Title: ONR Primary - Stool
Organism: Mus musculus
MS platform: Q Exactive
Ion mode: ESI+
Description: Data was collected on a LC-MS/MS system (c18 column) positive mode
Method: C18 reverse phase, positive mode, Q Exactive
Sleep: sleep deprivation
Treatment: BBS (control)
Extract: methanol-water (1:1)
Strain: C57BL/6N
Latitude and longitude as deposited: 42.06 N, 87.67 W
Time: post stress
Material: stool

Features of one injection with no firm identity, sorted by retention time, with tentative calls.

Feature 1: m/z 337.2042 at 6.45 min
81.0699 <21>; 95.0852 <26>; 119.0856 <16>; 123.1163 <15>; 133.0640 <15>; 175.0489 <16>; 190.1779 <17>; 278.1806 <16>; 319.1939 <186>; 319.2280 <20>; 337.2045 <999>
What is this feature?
Neutral losses: H2O to 319.1939. Fragments with one fitting formula: 123.1163 C9H15+, 119.0856 C9H11+, 95.0852 C7H11+, 81.0699 C6H9+. Tentative formulas, best first: C17H29N4OS+ 0.32. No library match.

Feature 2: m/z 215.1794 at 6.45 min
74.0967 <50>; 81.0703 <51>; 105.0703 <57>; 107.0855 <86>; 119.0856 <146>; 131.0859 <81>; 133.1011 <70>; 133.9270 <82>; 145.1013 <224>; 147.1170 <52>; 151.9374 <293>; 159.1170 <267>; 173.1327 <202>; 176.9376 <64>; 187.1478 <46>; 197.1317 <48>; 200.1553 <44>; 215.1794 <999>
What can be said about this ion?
The ion is C16H23+. A better scan would help confirm this.
Peak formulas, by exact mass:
- 81.0703 C6H9+
- 105.0703 C8H9+
- 107.0855 C8H11+
- 119.0856 C9H11+ (loss of C7H12)
- 131.0859 C10H11+ (loss of C6H12)
- 133.1011 C10H13+ (loss of C6H10)
- 145.1013 C11H13+ (loss of C5H10)
- 147.1170 C11H15+ (loss of C5H8)
- 159.1170 C12H15+ (loss of C4H8)
- 173.1327 C13H17+ (loss of C3H6)
- 187.1478 C14H19+ (loss of C2H4)
- 200.1553 C15H20+•
- 215.1794 precursor

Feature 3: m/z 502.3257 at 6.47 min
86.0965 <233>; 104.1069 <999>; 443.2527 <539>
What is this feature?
C24H50NNaO6P+; most likely C24H50NO6P as [M+Na]+. No structure assigned. Likely class: Glycerophospholipids.
Peak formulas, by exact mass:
- 86.0965 C5H12N+
- 104.1069 C5H14NO+
- 443.2527 C21H41NaO6P+ (loss of C3H9N)

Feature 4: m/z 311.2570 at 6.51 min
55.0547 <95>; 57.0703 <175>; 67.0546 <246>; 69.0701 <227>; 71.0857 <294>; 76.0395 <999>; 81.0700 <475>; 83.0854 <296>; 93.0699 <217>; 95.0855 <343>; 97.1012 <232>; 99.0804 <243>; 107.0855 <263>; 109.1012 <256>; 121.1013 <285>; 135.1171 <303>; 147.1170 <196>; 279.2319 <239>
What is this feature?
Best ion formula, uncertain: C19H35O3+. A better scan would help confirm this.
Peak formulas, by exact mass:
- 55.0547 C4H7+
- 57.0703 C4H9+
- 67.0546 C5H7+
- 69.0701 C5H9+
- 71.0857 C5H11+
- 81.0700 C6H9+
- 83.0854 C6H11+
- 93.0699 C7H9+
- 95.0855 C7H11+
- 97.1012 C7H13+
- 99.0804 C6H11O+
- 107.0855 C8H11+
- 109.1012 C8H13+
- 121.1013 C9H13+
- 135.1171 C10H15+
- 147.1170 C11H15+
- 279.2319 C18H31O2+ (loss of CH4O)

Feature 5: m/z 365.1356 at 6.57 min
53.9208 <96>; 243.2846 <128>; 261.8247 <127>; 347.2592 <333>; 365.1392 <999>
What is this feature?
Best ion formula, uncertain: C20H22NaO5+. A better scan would help confirm this.

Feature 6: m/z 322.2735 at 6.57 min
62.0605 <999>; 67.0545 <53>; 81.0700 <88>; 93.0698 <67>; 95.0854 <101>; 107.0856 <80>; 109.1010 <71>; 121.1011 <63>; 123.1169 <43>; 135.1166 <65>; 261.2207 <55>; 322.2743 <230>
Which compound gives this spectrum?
Tentatively the lipid NAE 18:3 (C20H35NO2, [M+H]+).
Peak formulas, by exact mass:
- 62.0605 C2H8NO+
- 67.0545 C5H7+
- 81.0700 C6H9+
- 93.0698 C7H9+
- 95.0854 C7H11+
- 107.0856 C8H11+
- 109.1010 C8H13+
- 121.1011 C9H13+
- 123.1169 C9H15+
- 135.1166 C10H15+
- 261.2207 C18H29O+ (loss of C2H7NO)
- 322.2743 precursor

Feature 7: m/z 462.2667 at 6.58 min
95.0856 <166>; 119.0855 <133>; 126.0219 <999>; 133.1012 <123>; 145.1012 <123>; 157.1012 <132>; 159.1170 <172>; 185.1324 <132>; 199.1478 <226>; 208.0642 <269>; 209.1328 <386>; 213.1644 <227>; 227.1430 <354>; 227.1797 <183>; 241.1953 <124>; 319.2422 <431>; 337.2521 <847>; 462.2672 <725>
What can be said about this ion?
Best ion formula, uncertain: C26H40NO4S+.
Peak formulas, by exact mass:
- 95.0856 C7H11+
- 119.0855 C9H11+
- 126.0219 C2H8NO3S+
- 133.1012 C10H13+
- 145.1012 C11H13+
- 157.1012 C12H13+
- 159.1170 C12H15+
- 185.1324 C14H17+
- 199.1478 C15H19+
- 208.0642 C7H14NO4S+
- 209.1328 C16H17+
- 213.1644 C16H21+
- 227.1430 C16H19O+
- 227.1797 C17H23+
- 241.1953 C18H25+
- 319.2422 C24H31+
- 337.2521 C24H33O+
- 462.2672 precursor

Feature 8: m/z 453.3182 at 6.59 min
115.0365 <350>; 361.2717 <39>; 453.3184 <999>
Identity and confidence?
C24H46NaO6+; most likely C24H46O6 as [M+Na]+. No structure assigned.
Peak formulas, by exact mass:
- 115.0365 C3H8NaO3+
- 361.2717 C21H38NaO3+ (loss of C3H8O3)
- 453.3184 precursor

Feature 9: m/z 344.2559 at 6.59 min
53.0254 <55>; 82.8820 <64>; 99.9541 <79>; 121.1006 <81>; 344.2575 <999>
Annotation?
The ion is C20H35NNaO2+. Another ion of the same compound would help confirm this.

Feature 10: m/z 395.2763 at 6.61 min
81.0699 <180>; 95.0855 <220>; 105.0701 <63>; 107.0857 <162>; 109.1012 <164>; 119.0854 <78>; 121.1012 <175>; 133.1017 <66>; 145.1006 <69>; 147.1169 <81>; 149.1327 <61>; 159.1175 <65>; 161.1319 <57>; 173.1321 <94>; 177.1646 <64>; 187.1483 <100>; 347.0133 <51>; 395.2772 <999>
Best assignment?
Fragments with one fitting formula: 173.1321 C13H17+, 161.1319 C12H17+, 159.1175 C12H15+, 149.1327 C11H17+, 147.1169 C11H15+, 145.1006 C11H13+, 133.1017 C10H13+, 121.1012 C9H13+, 119.0854 C9H11+, 109.1012 C8H13+, 107.0857 C8H11+, 105.0701 C8H9+, 95.0855 C7H11+, 81.0699 C6H9+. No formula scored well. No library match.

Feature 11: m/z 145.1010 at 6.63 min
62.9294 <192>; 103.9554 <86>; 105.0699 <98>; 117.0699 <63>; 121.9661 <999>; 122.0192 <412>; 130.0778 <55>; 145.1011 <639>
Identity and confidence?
Best ion formula, uncertain: C11H13+. Possibly formed in the source. Much of the strong signal is not assigned to this ion.

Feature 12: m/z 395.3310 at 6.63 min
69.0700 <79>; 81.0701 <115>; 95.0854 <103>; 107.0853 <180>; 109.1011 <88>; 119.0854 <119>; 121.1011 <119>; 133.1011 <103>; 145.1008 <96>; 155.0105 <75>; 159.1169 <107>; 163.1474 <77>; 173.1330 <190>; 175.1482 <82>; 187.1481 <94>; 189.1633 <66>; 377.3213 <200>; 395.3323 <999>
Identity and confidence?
Best ion formula, uncertain: C28H43O+. A better scan would help confirm this.
Ranked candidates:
- 0.21 ergosta-5,7,22,24(28)-tetraen-3beta-ol, C=C(C=CC(C)C1CCC2C3=CC=C4CC(O)CCC4(C)C3CCC21C)C(C)C as [M+H]+
- 0.05 C#CC(C)(O)CCC(C)C1CCC2C3CC=C4CC(C)(O)CCC4(C)C3CCC12C as [M+H-H2O]+
- 0.74 not listed
Peak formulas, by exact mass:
- 69.0700 C5H9+
- 81.0701 C6H9+
- 95.0854 C7H11+
- 107.0853 C8H11+
- 109.1011 C8H13+
- 119.0854 C9H11+
- 121.1011 C9H13+
- 133.1011 C10H13+
- 145.1008 C11H13+
- 159.1169 C12H15+
- 163.1474 C12H19+
- 173.1330 C13H17+
- 175.1482 C13H19+
- 187.1481 C14H19+
- 189.1633 C14H21+
- 377.3213 C28H41+ (loss of H2O)
- 395.3323 precursor

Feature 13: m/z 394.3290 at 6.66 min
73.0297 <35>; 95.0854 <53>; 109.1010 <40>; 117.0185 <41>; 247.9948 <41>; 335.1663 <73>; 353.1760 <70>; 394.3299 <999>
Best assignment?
Best ion formula, uncertain: C24H44NO3+. A better scan would help confirm this.

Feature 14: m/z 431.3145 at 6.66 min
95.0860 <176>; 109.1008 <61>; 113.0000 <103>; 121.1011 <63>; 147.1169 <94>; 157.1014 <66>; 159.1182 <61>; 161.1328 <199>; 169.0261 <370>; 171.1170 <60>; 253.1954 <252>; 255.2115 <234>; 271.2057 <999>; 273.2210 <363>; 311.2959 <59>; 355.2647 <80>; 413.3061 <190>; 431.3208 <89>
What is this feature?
Best ion formula, uncertain: C27H43O4+. Likely class: Steroids and steroid derivatives.
Peak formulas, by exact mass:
- 95.0860 C7H11+
- 109.1008 C8H13+
- 121.1011 C9H13+
- 147.1169 C11H15+
- 157.1014 C12H13+
- 161.1328 C12H17+
- 171.1170 C13H15+
- 253.1954 C19H25+
- 255.2115 C19H27+
- 271.2057 C19H27O+
- 273.2210 C19H29O+
- 413.3061 C27H41O3+ (loss of H2O)

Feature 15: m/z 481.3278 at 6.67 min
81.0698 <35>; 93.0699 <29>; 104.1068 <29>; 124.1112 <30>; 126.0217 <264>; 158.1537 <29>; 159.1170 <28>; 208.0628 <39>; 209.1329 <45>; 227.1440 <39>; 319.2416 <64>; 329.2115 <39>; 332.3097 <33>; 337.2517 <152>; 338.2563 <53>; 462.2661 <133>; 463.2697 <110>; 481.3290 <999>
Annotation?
Best ion formula, uncertain: C29H46NaO4+. Another ion of the same compound would help confirm this.

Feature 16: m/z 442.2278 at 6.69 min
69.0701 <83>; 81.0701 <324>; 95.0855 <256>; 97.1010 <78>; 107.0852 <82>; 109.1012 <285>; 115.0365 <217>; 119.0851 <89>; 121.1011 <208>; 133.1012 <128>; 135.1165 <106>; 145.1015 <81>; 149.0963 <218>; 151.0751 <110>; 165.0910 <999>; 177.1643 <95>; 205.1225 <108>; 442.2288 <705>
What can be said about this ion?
Tentative formulas, best first: C18H36NO11+ 0.87. If C18H36NO11+: fragment formulas: 205.1225 C13H17O2+, 177.1643 C13H21+, 165.0910 C10H13O2+, 151.0751 C9H11O2+, 149.0963 C10H13O+, 145.1015 C11H13+, 135.1165 C10H15+, 133.1012 C10H13+, 121.1011 C9H13+, 119.0851 C9H11+, 109.1012 C8H13+, 107.0852 C8H11+, 97.1010 C7H13+, 95.0855 C7H11+, 81.0701 C6H9+, 69.0701 C5H9+. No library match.

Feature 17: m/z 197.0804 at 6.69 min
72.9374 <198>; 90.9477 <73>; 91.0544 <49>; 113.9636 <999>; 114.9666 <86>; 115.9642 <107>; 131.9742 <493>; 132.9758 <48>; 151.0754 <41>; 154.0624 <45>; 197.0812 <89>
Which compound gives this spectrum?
C10H13O4+; most likely C10H12O4 as [M+H]+. No structure assigned. Much of the strong signal is not assigned to this ion.

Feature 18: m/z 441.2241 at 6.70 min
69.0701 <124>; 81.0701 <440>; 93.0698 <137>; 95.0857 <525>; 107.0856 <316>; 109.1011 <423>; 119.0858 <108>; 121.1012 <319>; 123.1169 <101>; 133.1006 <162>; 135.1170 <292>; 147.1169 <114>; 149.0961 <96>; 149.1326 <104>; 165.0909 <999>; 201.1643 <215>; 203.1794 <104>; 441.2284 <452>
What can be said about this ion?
Best ion formula, uncertain: C24H34NaO6+.
Peak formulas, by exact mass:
- 69.0701 C5H9+
- 81.0701 C6H9+
- 93.0698 C7H9+
- 95.0857 C7H11+
- 107.0856 C8H11+
- 109.1011 C8H13+
- 119.0858 C9H11+
- 121.1012 C9H13+
- 123.1169 C9H15+
- 133.1006 C10H13+
- 135.1170 C10H15+
- 147.1169 C11H15+
- 149.0961 C10H13O+
- 149.1326 C11H17+
- 165.0909 C10H13O2+
- 201.1643 C15H21+
- 203.1794 C15H23+
- 441.2284 precursor

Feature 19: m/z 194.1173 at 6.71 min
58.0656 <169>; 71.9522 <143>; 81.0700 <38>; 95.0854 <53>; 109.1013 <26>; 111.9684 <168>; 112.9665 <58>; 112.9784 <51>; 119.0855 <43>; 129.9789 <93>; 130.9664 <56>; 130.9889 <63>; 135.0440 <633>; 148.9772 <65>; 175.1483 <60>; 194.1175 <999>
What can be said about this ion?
[M]+ of C11H16NO2; best candidate, uncertain: (4-carboxyphenyl)methyl-trimethylazanium, C[N+](C)(C)Cc1ccc(C(=O)O)cc1.
Ranked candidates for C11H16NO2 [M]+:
- 0.51 (4-carboxyphenyl)methyl-trimethylazanium, C[N+](C)(C)Cc1ccc(C(=O)O)cc1
- 0.49 not listed
Peak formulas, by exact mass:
- 58.0656 C3H8N+
- 81.0700 C6H9+
- 95.0854 C7H11+ (loss of C4H5NO2)
- 109.1013 C8H13+ (loss of C3H3NO2)
- 119.0855 C9H11+ (loss of C2H5NO2)
- 135.0440 C8H7O2+ (loss of C3H9N)
- 194.1175 precursor

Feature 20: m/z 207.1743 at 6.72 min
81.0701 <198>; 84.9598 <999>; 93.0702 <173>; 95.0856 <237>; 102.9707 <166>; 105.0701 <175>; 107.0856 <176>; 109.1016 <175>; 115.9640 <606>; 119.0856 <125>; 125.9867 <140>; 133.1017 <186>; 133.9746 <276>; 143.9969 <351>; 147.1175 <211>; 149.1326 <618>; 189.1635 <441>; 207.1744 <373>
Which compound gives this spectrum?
The ion is C14H23O+.
Peak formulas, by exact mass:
- 81.0701 C6H9+
- 93.0702 C7H9+
- 95.0856 C7H11+
- 105.0701 C8H9+
- 107.0856 C8H11+
- 109.1016 C8H13+ (loss of C6H10O)
- 119.0856 C9H11+ (loss of C5H12O)
- 133.1017 C10H13+ (loss of C4H10O)
- 147.1175 C11H15+ (loss of C3H8O)
- 149.1326 C11H17+ (loss of C3H6O)
- 189.1635 C14H21+ (loss of H2O)
- 207.1744 precursor

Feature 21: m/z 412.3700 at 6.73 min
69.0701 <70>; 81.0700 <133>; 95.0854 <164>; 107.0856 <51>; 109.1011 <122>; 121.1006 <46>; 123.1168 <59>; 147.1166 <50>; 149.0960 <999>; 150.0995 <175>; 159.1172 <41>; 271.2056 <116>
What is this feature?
Fragments with one fitting formula: 149.0960 C10H13O+, 123.1168 C9H15+, 109.1011 C8H13+, 107.0856 C8H11+, 95.0854 C7H11+, 81.0700 C6H9+, 69.0701 C5H9+. No formula scored well. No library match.

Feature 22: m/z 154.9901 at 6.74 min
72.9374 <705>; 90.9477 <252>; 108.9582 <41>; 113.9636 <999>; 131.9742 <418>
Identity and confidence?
Likely inorganic or metal-containing ion.

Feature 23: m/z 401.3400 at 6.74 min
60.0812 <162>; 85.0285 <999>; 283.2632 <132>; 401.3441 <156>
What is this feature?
Best ion formula, uncertain: C27H45O2+. This spectrum alone may not be enough to confirm it.
Ranked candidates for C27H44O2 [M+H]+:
- 0.28 7-Oxocholesterol, CC(C)CCCC(C)C1CCC2C3C(=O)C=C4CC(O)CCC4(C)C3CCC12C
- 0.04 alfacalcidol, C=C1C(=CC=C2CCCC3(C)C2CCC3C(C)CCCC(C)C)CC(O)CC1O
- 0.03 CC(C)CCCC(C)C1CCC2C3=C(C(=O)CC21C)C1(C)CC(O)CCC1CC3
- 0.03 7-Dehydrocholesterol 5,6-oxide, CC(C)CCCC(C)C1CCC2C3=CC4OC45CC(O)CCC5(C)C3CCC21C
- 0.62 not listed
Peak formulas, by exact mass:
- 85.0285 C4H5O2+
- 283.2632 C18H35O2+
- 401.3441 precursor

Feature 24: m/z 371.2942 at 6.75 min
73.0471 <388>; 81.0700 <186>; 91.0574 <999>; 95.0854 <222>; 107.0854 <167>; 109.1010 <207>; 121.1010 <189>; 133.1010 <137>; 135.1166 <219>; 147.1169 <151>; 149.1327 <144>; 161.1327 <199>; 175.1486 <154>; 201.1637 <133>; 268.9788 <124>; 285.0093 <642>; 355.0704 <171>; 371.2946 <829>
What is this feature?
The ion is C25H39O2+.
Peak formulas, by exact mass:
- 81.0700 C6H9+
- 95.0854 C7H11+
- 107.0854 C8H11+
- 109.1010 C8H13+
- 121.1010 C9H13+
- 133.1010 C10H13+
- 135.1166 C10H15+
- 147.1169 C11H15+
- 149.1327 C11H17+
- 161.1327 C12H17+
- 175.1486 C13H19+
- 201.1637 C15H21+
- 371.2946 precursor

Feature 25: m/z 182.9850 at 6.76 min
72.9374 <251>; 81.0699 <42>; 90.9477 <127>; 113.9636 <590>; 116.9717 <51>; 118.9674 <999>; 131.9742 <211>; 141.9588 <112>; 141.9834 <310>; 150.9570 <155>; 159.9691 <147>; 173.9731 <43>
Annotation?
Likely inorganic or metal-containing ion.
